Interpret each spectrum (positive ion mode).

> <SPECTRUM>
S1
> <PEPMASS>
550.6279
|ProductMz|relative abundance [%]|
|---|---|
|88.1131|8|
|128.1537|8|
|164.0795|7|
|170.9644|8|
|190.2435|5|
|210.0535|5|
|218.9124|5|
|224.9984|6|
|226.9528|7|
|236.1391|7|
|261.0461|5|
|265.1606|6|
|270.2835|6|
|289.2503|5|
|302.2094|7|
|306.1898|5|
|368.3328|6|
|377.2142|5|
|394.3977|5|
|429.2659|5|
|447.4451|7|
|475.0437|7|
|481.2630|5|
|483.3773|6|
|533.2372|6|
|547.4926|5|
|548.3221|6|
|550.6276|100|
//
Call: Tentative composition C38H80N+. Retention time: 705 s.

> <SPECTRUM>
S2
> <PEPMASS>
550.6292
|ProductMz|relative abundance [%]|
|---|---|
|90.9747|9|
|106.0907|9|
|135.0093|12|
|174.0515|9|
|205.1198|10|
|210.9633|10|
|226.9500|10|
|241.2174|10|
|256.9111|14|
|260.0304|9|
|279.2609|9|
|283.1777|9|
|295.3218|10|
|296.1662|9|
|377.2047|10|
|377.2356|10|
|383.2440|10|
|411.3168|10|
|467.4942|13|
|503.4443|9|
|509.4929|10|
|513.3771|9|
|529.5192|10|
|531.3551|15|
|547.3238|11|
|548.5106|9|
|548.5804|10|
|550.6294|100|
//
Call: Tentative composition C38H80N+. Retention time: 735 s.

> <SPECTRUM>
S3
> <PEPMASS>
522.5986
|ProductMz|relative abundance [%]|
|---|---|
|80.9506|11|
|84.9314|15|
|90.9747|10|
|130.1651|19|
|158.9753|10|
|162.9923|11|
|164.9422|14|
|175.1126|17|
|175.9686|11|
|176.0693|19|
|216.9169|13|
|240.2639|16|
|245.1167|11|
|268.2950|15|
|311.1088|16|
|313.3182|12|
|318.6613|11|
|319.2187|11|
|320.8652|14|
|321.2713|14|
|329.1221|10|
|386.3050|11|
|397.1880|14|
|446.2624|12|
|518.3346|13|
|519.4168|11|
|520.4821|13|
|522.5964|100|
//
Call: Tentative composition C36H76N+. This scan alone may not settle the call. Some main peaks are unassigned, so the spectrum may be mixed. Retention time: 758 s.

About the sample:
Source: Pseudomonas aeruginosa
MS platform: maXis
Study design: Clinical bacterial isolates from cystic fibrosis patients were grown on Todd Hewitt agar and profiled by LC-MS. Runs include isolates of several species plus blanks and mixed controls.
Preparation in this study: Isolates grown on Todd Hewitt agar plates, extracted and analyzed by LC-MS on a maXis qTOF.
Medium: Todd Hewitt agar
Material: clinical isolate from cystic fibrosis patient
Data set: CF Strains Todd Hewitt Agar
